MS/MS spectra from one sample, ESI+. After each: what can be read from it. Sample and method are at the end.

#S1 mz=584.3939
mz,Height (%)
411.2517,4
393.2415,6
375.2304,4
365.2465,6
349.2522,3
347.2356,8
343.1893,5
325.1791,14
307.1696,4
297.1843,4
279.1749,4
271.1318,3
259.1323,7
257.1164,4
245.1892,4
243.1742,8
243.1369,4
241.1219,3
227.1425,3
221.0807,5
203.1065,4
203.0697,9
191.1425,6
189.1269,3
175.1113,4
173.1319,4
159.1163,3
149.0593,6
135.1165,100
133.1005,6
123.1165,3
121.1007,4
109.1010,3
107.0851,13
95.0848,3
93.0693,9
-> Tentative formulas, best first: C35H54NO6+ (100% of fragment height). Assuming C35H54NO6+: main product ions: 393.2415 C26H33O3+, 365.2465 C25H33O2+, 347.2356 C25H31O+, 343.1893 C21H27O4+, 325.1791 C21H25O3+, 307.1696 C21H23O2+, 297.1843 C20H25O2+, 259.1323 C16H19O3+, 245.1892 C17H25O+, 243.1742 C17H23O+, 221.0807 C12H13O4+, 203.1065 C13H15O2+, 203.0697 C12H11O3+, 191.1425 C13H19O+, 149.0593 C9H9O2+, 135.1165 C10H15+, 133.1005 C10H13+, 107.0851 C8H11+, 93.0693 C7H9+. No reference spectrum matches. Eluted at 11.2 min.

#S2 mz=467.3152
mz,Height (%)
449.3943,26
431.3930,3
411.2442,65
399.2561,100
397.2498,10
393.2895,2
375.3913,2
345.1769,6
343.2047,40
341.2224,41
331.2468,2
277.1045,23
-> Tentative composition C30H43O4+. This scan alone may not settle the call. Much of the strong signal is not assigned to this ion. Eluted at 11.2 min.

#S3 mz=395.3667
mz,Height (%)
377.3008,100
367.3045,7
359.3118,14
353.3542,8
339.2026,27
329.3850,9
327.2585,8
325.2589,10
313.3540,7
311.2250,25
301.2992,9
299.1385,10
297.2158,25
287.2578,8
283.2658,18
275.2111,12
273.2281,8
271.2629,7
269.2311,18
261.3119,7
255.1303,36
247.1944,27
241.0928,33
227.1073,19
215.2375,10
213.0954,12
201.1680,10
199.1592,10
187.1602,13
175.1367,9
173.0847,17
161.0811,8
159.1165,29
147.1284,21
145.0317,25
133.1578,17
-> Tentative composition C29H47+. This scan alone may not settle the call. Much of the strong signal is not assigned to this ion. Eluted at 11.2 min.

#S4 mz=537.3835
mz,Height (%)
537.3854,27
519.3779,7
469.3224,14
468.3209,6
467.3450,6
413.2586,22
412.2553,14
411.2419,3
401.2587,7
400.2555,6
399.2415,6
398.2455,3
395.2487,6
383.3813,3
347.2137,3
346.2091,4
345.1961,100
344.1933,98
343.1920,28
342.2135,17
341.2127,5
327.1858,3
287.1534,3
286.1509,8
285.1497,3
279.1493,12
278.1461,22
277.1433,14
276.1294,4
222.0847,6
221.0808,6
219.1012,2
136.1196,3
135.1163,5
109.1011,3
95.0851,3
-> Tentative composition C35H51O4+. The selected precursor is its M+2 isotope peak. Eluted at 11.2 min.

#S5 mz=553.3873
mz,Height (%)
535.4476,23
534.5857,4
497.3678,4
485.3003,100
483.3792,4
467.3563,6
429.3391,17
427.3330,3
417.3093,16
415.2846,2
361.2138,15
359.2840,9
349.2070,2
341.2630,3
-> The ion is C35H53O5+. This scan alone may not settle the call. Much of the strong signal is not assigned to this ion. Eluted at 11.2 min.

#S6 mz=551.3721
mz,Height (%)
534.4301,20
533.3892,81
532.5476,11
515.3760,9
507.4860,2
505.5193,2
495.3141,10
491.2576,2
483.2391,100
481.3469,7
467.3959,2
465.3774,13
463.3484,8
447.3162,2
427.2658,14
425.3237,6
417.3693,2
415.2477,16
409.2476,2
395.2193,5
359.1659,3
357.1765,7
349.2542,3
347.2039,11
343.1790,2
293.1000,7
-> The ion is C35H51O5+. This scan alone may not settle the call. Much of the strong signal is not assigned to this ion. Eluted at 11.3 min.

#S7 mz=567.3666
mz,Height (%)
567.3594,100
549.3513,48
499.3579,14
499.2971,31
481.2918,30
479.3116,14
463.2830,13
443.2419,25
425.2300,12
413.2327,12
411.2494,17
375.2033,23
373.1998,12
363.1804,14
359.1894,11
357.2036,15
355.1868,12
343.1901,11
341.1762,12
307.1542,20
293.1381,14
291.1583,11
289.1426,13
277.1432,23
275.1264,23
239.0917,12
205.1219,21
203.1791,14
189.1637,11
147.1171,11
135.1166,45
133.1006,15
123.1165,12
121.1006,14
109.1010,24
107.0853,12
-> Low-mass fragments fit 147.1171 C11H15+, 135.1166 C10H15+, 133.1006 C10H13+, 123.1165 C9H15+, 121.1006 C9H13+, 109.1010 C8H13+, 107.0853 C8H11+. No formula scored well. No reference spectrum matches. Eluted at 11.3 min.

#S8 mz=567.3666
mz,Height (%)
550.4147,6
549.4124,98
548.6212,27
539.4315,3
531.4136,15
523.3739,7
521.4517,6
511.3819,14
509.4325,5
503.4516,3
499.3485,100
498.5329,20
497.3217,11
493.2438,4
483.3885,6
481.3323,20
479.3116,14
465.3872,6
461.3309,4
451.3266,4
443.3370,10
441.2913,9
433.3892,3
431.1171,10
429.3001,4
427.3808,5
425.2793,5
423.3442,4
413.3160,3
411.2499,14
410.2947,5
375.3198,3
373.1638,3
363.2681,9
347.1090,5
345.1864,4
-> Tentative composition C35H51O6+. This scan alone may not settle the call. Much of the strong signal is not assigned to this ion. Eluted at 11.3 min.

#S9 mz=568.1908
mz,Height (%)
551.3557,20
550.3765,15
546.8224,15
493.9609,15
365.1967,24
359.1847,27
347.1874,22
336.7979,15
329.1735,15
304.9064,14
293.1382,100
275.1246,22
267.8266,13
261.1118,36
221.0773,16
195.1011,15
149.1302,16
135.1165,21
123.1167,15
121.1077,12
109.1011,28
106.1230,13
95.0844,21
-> Reads as siloxane background ion. This scan alone may not settle the call. Eluted at 11.4 min.

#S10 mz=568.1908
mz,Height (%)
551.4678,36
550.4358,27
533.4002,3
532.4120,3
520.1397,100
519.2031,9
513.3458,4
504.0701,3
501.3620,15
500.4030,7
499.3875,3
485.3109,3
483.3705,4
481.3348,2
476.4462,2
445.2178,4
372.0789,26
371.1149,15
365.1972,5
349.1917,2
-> Reads as siloxane background ion. This scan alone may not settle the call. Eluted at 11.4 min.

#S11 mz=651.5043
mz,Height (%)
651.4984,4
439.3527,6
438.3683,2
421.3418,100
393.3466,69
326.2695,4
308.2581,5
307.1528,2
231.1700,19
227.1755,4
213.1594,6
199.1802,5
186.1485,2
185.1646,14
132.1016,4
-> Tentative composition C36H67N4O6+. Eluted at 11.4 min.
Assigned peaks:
  185.1646: C10H21N2O+
  199.1802: C11H23N2O+
  213.1594: C11H21N2O2+
  231.1700: C11H23N2O3+
  308.2581: C19H34NO2+
  393.3466: C24H45N2O2+
  421.3418: C25H45N2O3+
  439.3527: C25H47N2O4+
  651.4984: C36H67N4O6+ precursor

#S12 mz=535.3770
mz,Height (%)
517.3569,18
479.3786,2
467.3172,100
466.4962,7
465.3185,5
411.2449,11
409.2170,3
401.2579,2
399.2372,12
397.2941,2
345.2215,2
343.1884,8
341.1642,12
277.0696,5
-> Tentative composition C35H51O4+. This scan alone may not settle the call. Eluted at 11.5 min.

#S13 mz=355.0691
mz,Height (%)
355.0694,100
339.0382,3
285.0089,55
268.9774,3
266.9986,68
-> Reads as siloxane background ion. Eluted at 11.5 min.

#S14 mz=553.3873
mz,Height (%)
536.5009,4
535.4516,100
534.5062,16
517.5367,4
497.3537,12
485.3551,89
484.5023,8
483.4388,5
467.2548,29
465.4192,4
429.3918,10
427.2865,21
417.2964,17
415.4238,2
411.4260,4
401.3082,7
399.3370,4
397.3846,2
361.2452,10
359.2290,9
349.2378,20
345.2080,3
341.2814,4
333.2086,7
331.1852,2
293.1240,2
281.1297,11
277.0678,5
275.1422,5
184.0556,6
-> The ion is C35H53O5+. This scan alone may not settle the call. Much of the strong signal is not assigned to this ion. Eluted at 11.5 min.

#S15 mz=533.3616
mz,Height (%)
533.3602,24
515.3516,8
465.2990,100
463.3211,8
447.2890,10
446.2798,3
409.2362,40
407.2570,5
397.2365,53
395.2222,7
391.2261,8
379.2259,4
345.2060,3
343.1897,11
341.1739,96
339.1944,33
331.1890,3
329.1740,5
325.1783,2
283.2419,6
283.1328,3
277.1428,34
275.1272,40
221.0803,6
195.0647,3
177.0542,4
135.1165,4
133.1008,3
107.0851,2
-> Tentative composition C35H49O4+. Eluted at 11.5 min.
Assigned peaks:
  221.0803: C12H13O4+
  275.1272: C16H19O4+
  277.1428: C16H21O4+
  283.2419: C21H31+
  329.1740: C20H25O4+
  339.1944: C22H27O3+
  341.1739: C21H25O4+
  343.1897: C21H27O4+
  391.2261: C26H31O3+
  395.2222: C25H31O4+
  397.2365: C25H33O4+
  407.2570: C27H35O3+
  409.2362: C26H33O4+
  447.2890: C30H39O3+ (C5H10O lost)
  463.3211: C31H43O3+ (C4H6O lost)
  465.2990: C30H41O4+ (C5H8 lost)
  515.3516: C35H47O3+ (H2O lost)
  533.3602: C35H49O4+ precursor

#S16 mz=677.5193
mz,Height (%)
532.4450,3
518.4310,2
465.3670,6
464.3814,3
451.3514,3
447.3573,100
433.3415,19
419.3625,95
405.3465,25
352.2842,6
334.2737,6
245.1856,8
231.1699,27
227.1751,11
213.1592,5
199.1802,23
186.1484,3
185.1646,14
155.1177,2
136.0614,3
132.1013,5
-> Tentative formulas, best first: C36H74N2O7P+ (98% of fragment height); C38H69N4O6+ (98% of fragment height). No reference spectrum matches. Eluted at 11.6 min.

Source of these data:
Source given for the study: soil microbial community
MS platform: LTQ Orbitrap Velos Pro
Preparation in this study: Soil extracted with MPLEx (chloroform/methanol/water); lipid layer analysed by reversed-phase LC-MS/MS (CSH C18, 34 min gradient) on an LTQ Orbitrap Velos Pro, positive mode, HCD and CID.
Run details: treatment: rewetting with water to 19% gravimetric water; method: LC-MS/MS positive mode, reversed-phase lipidomics; material: arid grassland soil; time: 30 min after wet-up
Dataset: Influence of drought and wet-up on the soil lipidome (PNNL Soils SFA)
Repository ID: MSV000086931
